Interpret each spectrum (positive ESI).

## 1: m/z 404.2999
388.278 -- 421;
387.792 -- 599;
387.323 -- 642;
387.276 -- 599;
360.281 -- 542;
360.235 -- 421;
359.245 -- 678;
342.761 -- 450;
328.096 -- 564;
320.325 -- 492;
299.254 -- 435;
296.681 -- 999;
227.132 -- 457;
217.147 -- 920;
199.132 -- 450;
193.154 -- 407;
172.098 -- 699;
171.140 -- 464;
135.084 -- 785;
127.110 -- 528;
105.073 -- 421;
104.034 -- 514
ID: By mass alone: 104.034 C3H6NO3+. Retention 428 s.

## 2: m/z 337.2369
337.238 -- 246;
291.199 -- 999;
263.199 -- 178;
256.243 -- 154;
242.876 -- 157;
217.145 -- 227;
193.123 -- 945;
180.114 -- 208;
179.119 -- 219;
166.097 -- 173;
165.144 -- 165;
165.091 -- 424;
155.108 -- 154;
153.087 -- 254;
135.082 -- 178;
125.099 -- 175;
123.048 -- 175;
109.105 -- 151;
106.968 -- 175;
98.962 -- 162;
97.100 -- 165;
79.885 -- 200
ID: Best ion formula, uncertain: C20H33O4+. Much of the strong signal is not assigned to this ion. Retention 431 s.

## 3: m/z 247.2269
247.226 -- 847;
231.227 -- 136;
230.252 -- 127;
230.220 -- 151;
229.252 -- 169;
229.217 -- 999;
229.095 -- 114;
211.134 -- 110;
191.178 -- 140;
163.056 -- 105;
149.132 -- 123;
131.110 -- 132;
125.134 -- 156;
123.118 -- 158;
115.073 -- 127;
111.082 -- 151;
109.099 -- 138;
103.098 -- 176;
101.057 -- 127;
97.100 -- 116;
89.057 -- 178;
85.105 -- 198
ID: Best ion formula, uncertain: C14H31O3+. Much of the strong signal is not assigned to this ion. Retention 433 s.

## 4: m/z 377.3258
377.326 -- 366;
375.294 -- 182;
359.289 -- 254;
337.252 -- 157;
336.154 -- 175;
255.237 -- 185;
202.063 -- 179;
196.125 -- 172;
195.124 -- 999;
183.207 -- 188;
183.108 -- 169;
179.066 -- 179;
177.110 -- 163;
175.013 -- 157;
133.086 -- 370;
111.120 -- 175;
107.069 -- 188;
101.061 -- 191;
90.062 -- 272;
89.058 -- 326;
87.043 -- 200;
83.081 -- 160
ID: Likely formula C21H44O5 ([M+H]+, ion C21H45O5+). Much of the strong signal is not assigned to this ion. Retention 435 s.

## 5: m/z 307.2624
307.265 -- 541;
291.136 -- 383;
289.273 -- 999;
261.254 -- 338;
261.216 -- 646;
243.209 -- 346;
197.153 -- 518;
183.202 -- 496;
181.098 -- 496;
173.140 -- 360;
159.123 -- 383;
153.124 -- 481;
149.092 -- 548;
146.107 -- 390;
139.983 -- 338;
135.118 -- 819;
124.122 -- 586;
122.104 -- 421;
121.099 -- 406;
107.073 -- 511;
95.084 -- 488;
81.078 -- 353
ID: Best ion formula, uncertain: C20H35O2+. Much of the strong signal is not assigned to this ion. Retention 438 s.

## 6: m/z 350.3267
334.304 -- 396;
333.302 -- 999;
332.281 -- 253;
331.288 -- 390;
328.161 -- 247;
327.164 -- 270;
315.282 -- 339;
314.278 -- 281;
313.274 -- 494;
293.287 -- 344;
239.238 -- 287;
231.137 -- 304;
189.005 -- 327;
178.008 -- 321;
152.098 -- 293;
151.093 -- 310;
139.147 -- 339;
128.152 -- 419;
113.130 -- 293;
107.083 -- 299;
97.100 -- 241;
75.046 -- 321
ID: Best ion formula, uncertain: C19H44NO4+. This scan alone may not settle the call. Much of the strong signal is not assigned to this ion. Retention 440 s.

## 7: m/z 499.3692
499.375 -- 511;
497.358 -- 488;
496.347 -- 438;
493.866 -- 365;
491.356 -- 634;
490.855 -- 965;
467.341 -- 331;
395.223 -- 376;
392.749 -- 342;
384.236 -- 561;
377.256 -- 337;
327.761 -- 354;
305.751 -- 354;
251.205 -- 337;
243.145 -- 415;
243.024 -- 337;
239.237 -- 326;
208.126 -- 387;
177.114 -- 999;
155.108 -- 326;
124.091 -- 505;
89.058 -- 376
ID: Mass differences fit CH4O to 467.341. Retention 440 s.

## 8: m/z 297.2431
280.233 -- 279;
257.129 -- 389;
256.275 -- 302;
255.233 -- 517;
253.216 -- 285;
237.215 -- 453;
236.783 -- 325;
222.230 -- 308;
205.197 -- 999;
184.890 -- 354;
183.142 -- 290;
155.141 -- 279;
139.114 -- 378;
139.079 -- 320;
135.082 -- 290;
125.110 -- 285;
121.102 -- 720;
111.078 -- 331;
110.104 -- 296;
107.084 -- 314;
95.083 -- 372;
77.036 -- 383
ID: Composition C18H33O3+; not identified further. Much of the strong signal is not assigned to this ion. Retention 442 s.

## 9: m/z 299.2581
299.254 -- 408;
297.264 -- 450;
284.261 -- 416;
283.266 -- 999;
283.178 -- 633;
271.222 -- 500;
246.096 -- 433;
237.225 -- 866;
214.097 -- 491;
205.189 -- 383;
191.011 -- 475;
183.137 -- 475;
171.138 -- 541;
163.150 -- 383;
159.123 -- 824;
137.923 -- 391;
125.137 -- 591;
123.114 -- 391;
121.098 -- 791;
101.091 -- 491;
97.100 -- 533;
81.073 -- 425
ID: Best ion formula, uncertain: C18H35O3+. Much of the strong signal is not assigned to this ion. Retention 443 s.

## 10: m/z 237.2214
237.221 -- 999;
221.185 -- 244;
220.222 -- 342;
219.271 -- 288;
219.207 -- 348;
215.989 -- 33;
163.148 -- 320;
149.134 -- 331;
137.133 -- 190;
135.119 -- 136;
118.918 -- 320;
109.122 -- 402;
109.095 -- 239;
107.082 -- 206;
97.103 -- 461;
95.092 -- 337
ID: Likely formula C16H28O ([M+H]+, ion C16H29O+). Much of the strong signal is not assigned to this ion. Retention 444 s.

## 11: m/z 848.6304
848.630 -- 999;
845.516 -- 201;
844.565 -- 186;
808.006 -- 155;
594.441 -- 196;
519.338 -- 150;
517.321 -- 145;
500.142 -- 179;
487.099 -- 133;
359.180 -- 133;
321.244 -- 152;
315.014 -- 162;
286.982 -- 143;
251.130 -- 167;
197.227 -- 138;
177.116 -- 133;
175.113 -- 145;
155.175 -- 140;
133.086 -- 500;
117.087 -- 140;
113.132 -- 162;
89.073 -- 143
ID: Best ion formula, uncertain: C42H90NO15+. The call may need more than this one scan. Retention 446 s.

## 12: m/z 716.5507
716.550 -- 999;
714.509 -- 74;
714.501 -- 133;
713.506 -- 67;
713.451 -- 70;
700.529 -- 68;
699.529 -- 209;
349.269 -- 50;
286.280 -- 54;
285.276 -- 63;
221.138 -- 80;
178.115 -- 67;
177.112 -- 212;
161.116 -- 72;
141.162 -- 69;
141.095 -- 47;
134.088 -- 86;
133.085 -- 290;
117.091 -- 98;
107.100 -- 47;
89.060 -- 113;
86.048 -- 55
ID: Best ion formula, uncertain: C36H78NO12+. Retention 447 s.

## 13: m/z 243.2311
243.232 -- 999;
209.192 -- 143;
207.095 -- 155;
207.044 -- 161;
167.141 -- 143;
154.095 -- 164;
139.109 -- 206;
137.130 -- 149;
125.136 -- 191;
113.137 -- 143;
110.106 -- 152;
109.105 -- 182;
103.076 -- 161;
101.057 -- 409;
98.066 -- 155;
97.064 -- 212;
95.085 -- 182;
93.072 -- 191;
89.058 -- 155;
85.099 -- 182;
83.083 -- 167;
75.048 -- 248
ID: Best ion formula, uncertain: C15H31O2+. Much of the strong signal is not assigned to this ion. Retention 448 s.

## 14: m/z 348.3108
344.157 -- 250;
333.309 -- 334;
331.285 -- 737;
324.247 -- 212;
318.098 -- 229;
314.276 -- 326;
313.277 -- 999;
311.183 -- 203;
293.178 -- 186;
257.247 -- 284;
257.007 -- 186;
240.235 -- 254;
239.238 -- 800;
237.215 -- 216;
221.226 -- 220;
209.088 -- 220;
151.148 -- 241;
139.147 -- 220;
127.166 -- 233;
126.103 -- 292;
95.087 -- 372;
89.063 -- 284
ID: Composition C19H42NO4+; not identified further. Retention 448 s.

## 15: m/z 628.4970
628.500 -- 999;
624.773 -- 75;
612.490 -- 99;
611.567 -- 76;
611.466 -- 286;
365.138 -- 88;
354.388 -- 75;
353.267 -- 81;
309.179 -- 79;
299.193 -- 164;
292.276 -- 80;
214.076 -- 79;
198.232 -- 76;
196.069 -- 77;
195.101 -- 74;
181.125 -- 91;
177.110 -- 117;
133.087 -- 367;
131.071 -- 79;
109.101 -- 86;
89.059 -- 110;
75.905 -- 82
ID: Best ion formula, uncertain: C32H70NO10+. This scan alone may not settle the call. Retention 449 s.

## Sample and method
Species: Homo sapiens
Mass spectrometer: maXis
Run details: material: skin swab, Face; treatment: personal products resumed; time: week 9; method: C18 positive ESI, maXis Q-TOF; clinical group: healthy
Study: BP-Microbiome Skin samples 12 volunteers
